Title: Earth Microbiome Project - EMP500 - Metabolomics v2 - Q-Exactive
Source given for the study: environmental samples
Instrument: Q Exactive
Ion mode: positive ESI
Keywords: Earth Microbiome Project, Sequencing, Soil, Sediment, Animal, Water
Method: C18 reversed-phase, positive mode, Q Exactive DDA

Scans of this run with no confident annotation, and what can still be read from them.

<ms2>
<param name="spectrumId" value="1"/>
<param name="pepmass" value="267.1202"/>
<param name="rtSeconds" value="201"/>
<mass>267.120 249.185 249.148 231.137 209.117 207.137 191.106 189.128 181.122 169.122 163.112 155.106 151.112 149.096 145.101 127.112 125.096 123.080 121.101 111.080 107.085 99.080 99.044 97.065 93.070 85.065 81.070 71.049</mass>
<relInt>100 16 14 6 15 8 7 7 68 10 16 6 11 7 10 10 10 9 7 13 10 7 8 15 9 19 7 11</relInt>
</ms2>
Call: Likely formula C12H20O5 ([M+Na]+, ion C12H20NaO5+). This scan alone may not settle the call. Estimated probability 0.70.
Assigned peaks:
m/z 71.049 C4H7O+
m/z 81.070 C6H9+
m/z 85.065 C5H9O+
m/z 93.070 C7H9+
m/z 97.065 C6H9O+
m/z 99.044 C5H7O2+
m/z 99.080 C6H11O+
m/z 107.085 C8H11+
m/z 111.080 C7H11O+
m/z 121.101 C9H13+
m/z 123.080 C8H11O+
m/z 125.096 C8H13O+
m/z 127.112 C8H15O+
m/z 145.101 C11H13+
m/z 149.096 C10H13O+
m/z 151.112 C10H15O+
m/z 155.106 C9H15O2+
m/z 163.112 C11H15O+
m/z 169.122 C10H17O2+ loss of C2H3NaO3
m/z 181.122 C11H17O2+ loss of CH3NaO3
m/z 191.106 C12H15O2+ loss of H5NaO3
m/z 209.117 C12H17O3+ loss of H3NaO2
m/z 267.120 C12H20NaO5+ (precursor)

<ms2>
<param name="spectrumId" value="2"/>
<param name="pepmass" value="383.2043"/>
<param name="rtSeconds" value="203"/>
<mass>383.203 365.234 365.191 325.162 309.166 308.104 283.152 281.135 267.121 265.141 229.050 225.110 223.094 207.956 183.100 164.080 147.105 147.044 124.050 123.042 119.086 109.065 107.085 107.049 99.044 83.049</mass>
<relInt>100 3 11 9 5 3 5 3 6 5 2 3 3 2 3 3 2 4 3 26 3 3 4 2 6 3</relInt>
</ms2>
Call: Best ion formula, uncertain: C18H32NaO7+. This scan alone may not settle the call. Estimated probability 0.69.
Assigned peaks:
m/z 83.049 C5H7O+
m/z 99.044 C5H7O2+
m/z 107.049 C7H7O+
m/z 107.085 C8H11+
m/z 109.065 C7H9O+
m/z 119.086 C9H11+
m/z 123.042 C5H8NaO2+
m/z 147.044 C9H7O2+
m/z 223.094 C10H16NaO4+
m/z 225.110 C10H18NaO4+
m/z 265.141 C13H22NaO4+
m/z 283.152 C13H24NaO5+
m/z 309.166 C15H26NaO5+ loss of C3H6O2
m/z 325.162 C15H26NaO6+ loss of C3H6O
m/z 383.203 C18H32NaO7+ (precursor)

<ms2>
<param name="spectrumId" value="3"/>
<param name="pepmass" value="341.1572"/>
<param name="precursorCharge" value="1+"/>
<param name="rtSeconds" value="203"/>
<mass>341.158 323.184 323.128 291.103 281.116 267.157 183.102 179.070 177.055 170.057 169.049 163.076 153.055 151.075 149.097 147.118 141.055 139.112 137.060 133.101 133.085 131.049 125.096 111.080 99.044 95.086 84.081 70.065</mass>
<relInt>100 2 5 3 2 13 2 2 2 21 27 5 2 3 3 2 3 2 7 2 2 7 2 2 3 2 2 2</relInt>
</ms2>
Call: Best ion formula, uncertain: C15H26NaO7+. Another ion of the same compound would help confirm this. Estimated probability 0.77.
Assigned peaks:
m/z 95.086 C7H11+
m/z 99.044 C5H7O2+
m/z 111.080 C7H11O+
m/z 125.096 C8H13O+
m/z 131.049 C9H7O+
m/z 133.085 C6H13O3+
m/z 133.101 C10H13+
m/z 137.060 C8H9O2+
m/z 139.112 C9H15O+
m/z 141.055 C7H9O3+
m/z 147.118 C11H15+
m/z 151.075 C9H11O2+
m/z 153.055 C8H9O3+
m/z 163.076 C10H11O2+
m/z 169.049 C8H9O4+
m/z 170.057 C8H10O4+•
m/z 177.055 C10H9O3+
m/z 179.070 C10H11O3+
m/z 183.102 C10H15O3+
m/z 267.157 C13H24NaO4+ loss of C2H2O3
m/z 341.158 C15H26NaO7+ (precursor)

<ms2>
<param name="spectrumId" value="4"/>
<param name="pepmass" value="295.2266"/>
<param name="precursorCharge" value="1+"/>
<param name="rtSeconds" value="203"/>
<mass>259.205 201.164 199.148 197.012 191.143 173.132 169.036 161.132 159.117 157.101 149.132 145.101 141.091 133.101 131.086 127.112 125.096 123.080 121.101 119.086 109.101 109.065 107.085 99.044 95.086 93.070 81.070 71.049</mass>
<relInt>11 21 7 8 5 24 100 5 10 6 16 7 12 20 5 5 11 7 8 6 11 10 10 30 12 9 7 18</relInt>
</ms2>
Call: Likely formula C18H30O3 ([M+H]+, ion C18H31O3+). Estimated probability 0.89.
Assigned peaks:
m/z 71.049 C4H7O+
m/z 81.070 C6H9+
m/z 93.070 C7H9+
m/z 95.086 C7H11+
m/z 99.044 C5H7O2+
m/z 107.085 C8H11+
m/z 109.065 C7H9O+
m/z 109.101 C8H13+
m/z 119.086 C9H11+
m/z 121.101 C9H13+
m/z 123.080 C8H11O+
m/z 125.096 C8H13O+
m/z 127.112 C8H15O+
m/z 131.086 C10H11+
m/z 133.101 C10H13+
m/z 141.091 C8H13O2+
m/z 145.101 C11H13+
m/z 149.132 C11H17+
m/z 157.101 C12H13+
m/z 159.117 C12H15+
m/z 161.132 C12H17+
m/z 191.143 C13H19O+
m/z 199.148 C15H19+ loss of C3H12O3
m/z 201.164 C15H21+ loss of C3H10O3
m/z 259.205 C18H27O+ loss of 2 H2O

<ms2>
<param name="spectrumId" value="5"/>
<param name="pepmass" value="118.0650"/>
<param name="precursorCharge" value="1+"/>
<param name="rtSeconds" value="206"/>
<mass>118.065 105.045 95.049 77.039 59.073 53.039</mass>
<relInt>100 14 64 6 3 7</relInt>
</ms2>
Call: Best ion formula, uncertain: C8H8N+.

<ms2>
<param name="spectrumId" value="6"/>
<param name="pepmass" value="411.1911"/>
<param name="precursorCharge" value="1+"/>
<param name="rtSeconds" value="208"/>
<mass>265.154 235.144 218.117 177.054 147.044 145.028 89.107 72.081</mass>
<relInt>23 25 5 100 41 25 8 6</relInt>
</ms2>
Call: [M+H]+ of C23H26N2O5, probably COc1cc(C=CC(=O)NCCCCNC(=O)C=Cc2ccc(O)cc2)ccc1O. Likely class: Cinnamic acids and derivatives. Estimated probability 0.73.
Chance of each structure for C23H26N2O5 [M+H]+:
COc1cc(C=CC(=O)NCCCCNC(=O)C=Cc2ccc(O)cc2)ccc1O: 73%
Coumaroyl feruloylputrescine, COc1cc(C=CC(=O)N(CCCCN)C(=O)C=Cc2ccc(O)cc2)ccc1O: 4%
not listed: 23%
Assigned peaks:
m/z 72.081 C4H10N+
m/z 89.107 C4H13N2+
m/z 145.028 C9H5O2+
m/z 147.044 C9H7O2+ coumaroyl acylium
m/z 177.054 C10H9O3+ feruloyl acylium
m/z 218.117 C13H16NO2+ (*CCCCNC(=O)C=Cc1ccc(O)cc1)
m/z 235.144 C13H19N2O2+ (*NCCCCNC(=O)C=Cc1ccc(O)cc1)
m/z 265.154 C14H21N2O3+

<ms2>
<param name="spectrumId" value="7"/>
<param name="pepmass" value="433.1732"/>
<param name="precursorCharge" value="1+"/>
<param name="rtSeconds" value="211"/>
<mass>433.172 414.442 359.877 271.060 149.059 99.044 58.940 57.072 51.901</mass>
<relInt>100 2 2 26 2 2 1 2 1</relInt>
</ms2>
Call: Likely formula C23H26N2O5 ([M+Na]+, ion C23H26N2NaO5+). Estimated probability 0.70.
Assigned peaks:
m/z 99.044 C5H7O2+
m/z 149.059 C9H9O2+
m/z 271.060 C15H11O5+
m/z 433.172 C23H26N2NaO5+ (precursor)

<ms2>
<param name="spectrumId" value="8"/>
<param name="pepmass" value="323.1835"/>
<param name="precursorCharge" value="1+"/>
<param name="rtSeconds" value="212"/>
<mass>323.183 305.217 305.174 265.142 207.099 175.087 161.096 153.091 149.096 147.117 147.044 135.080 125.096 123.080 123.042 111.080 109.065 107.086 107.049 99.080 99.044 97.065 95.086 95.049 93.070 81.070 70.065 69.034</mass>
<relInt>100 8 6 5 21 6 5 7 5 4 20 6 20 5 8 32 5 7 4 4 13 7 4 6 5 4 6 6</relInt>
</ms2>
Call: Mass differences fit H2O to 305.174. By mass alone: 153.091 C9H13O2+, 149.096 C10H13O+, 147.117 C11H15+, 135.080 C9H11O+, 125.096 C8H13O+, 123.080 C8H11O+, 111.080 C7H11O+, 109.065 C7H9O+, 107.086 C8H11+, 107.049 C7H7O+, 99.080 C6H11O+, 99.044 C5H7O2+, 97.065 C6H9O+, 95.086 C7H11+, 95.049 C6H7O+, 93.070 C7H9+, 81.070 C6H9+, 70.065 C4H8N+, 69.034 C4H5O+. Possible markers: 70.065 (proline immonium).

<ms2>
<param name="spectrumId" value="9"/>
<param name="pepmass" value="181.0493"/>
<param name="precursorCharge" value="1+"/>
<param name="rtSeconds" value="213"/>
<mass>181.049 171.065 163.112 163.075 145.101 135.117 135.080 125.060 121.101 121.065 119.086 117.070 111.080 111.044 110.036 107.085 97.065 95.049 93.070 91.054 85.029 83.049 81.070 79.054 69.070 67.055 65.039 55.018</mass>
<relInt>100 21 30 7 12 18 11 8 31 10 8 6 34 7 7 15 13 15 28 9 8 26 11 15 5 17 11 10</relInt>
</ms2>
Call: The ion is C9H9O4+. Possibly formed in the source.

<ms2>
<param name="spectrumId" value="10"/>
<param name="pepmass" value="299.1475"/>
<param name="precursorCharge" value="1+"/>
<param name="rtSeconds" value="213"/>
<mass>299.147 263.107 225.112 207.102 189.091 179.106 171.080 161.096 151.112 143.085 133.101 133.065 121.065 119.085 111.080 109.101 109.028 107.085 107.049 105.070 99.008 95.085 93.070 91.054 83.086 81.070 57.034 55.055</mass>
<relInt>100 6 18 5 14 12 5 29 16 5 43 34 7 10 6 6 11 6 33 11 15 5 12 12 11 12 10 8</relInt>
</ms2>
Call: Likely formula C15H22O6 ([M+H]+, ion C15H23O6+). Estimated probability 0.79.
Assigned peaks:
m/z 55.055 C4H7+
m/z 57.034 C3H5O+
m/z 81.070 C6H9+
m/z 83.086 C6H11+
m/z 91.054 C7H7+
m/z 93.070 C7H9+
m/z 95.085 C7H11+
m/z 99.008 C4H3O3+
m/z 105.070 C8H9+
m/z 107.049 C7H7O+
m/z 107.085 C8H11+
m/z 109.028 C6H5O2+
m/z 109.101 C8H13+
m/z 111.080 C7H11O+
m/z 119.085 C9H11+
m/z 121.065 C8H9O+
m/z 133.065 C9H9O+
m/z 133.101 C10H13+
m/z 143.085 C11H11+
m/z 151.112 C10H15O+
m/z 161.096 C11H13O+
m/z 171.080 C12H11O+
m/z 179.106 C11H15O2+
m/z 189.091 C12H13O2+
m/z 207.102 C12H15O3+ loss of C3H8O3
m/z 225.112 C12H17O4+ loss of C3H6O2
m/z 299.147 C15H23O6+ (precursor)

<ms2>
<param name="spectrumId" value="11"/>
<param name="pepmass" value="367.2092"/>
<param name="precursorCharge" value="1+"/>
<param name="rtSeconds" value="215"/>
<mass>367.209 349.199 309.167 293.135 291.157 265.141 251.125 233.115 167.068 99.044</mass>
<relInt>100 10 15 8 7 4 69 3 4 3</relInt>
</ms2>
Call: Likely formula C18H32O6 ([M+Na]+, ion C18H32NaO6+). Estimated probability 0.87.
Assigned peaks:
m/z 99.044 C5H7O2+
m/z 167.068 C7H12NaO3+
m/z 233.115 C12H18NaO3+
m/z 251.125 C12H20NaO4+
m/z 265.141 C13H22NaO4+
m/z 291.157 C15H24NaO4+ loss of C3H8O2
m/z 293.135 C14H22NaO5+ loss of C4H10O
m/z 309.167 C15H26NaO5+ loss of C3H6O
m/z 349.199 C18H30NaO5+ loss of H2O
m/z 367.209 C18H32NaO6+ (precursor)

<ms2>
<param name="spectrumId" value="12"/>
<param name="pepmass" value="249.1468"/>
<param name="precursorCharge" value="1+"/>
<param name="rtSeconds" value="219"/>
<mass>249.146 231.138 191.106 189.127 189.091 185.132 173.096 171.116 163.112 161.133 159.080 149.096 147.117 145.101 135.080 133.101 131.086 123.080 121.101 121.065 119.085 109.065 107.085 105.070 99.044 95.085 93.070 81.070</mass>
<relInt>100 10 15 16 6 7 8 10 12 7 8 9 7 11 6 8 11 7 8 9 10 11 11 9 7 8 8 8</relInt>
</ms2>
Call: By mass alone: 171.116 C13H15+, 163.112 C11H15O+, 161.133 C12H17+, 149.096 C10H13O+, 147.117 C11H15+, 145.101 C11H13+, 135.080 C9H11O+, 133.101 C10H13+, 131.086 C10H11+, 123.080 C8H11O+, 121.101 C9H13+, 121.065 C8H9O+, 119.085 C9H11+, 109.065 C7H9O+, 107.085 C8H11+, 105.070 C8H9+, 99.044 C5H7O2+, 95.085 C7H11+, 93.070 C7H9+, 81.070 C6H9+.

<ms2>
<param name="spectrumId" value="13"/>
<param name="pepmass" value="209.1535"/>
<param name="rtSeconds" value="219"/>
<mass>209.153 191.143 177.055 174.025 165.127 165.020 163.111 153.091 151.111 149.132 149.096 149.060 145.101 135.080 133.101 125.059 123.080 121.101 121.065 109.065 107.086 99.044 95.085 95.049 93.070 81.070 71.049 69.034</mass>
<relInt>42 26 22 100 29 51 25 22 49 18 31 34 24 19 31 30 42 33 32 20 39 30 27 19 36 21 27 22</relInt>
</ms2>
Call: Likely formula C13H20O2 ([M+H]+, ion C13H21O2+). Estimated probability 0.89.
Assigned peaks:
m/z 69.034 C4H5O+
m/z 71.049 C4H7O+
m/z 81.070 C6H9+
m/z 93.070 C7H9+
m/z 95.049 C6H7O+
m/z 95.085 C7H11+
m/z 99.044 C5H7O2+
m/z 107.086 C8H11+
m/z 109.065 C7H9O+
m/z 121.065 C8H9O+ loss of C5H12O
m/z 121.101 C9H13+ loss of C4H8O2
m/z 123.080 C8H11O+ loss of C5H10O
m/z 125.059 C7H9O2+ loss of C6H12
m/z 133.101 C10H13+ loss of C3H8O2
m/z 135.080 C9H11O+ loss of C4H10O
m/z 145.101 C11H13+ loss of C2H8O2
m/z 149.096 C10H13O+ loss of C3H8O
m/z 149.132 C11H17+ loss of C2H4O2
m/z 151.111 C10H15O+ loss of C3H6O
m/z 153.091 C9H13O2+ loss of C4H8
m/z 163.111 C11H15O+ loss of C2H6O
m/z 165.127 C11H17O+ loss of C2H4O
m/z 191.143 C13H19O+ loss of H2O
m/z 209.153 C13H21O2+ (precursor)

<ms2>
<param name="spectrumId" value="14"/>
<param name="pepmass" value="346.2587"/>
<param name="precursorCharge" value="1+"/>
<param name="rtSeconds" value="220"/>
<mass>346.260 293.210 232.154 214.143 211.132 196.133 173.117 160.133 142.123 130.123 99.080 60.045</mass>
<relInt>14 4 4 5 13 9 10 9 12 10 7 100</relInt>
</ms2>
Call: Likely formula C18H35NO5 ([M+H]+, ion C18H36NO5+). This scan alone may not settle the call. Estimated probability 0.84.
Assigned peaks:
m/z 60.045 C2H6NO+
m/z 99.080 C6H11O+
m/z 130.123 C7H16NO+
m/z 142.123 C8H16NO+
m/z 160.133 C8H18NO2+
m/z 173.117 C9H17O3+
m/z 214.143 C11H20NO3+
m/z 232.154 C11H22NO4+
m/z 293.210 C18H29O3+ loss of 2 H2O + NH3
m/z 346.260 C18H36NO5+ (precursor)

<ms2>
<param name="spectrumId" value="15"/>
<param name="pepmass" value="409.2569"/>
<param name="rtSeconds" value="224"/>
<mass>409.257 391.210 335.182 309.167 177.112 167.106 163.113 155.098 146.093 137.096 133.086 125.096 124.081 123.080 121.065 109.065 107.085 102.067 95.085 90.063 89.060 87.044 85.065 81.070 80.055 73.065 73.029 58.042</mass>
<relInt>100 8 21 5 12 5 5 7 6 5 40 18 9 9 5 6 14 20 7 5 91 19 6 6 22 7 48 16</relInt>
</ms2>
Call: By mass alone: 137.096 C9H13O+, 133.086 C6H13O3+, 125.096 C8H13O+, 123.080 C8H11O+, 121.065 C8H9O+, 109.065 C7H9O+, 107.085 C8H11+, 95.085 C7H11+, 89.060 C4H9O2+, 87.044 C4H7O2+, 85.065 C5H9O+, 81.070 C6H9+, 73.065 C4H9O+, 73.029 C3H5O2+. Possible markers: 133.086 (polyethylene glycol unit), 89.060 (polyethylene glycol unit). Ranked ion formulas (unconfirmed): C23H37O6+ (78% of fragment height).
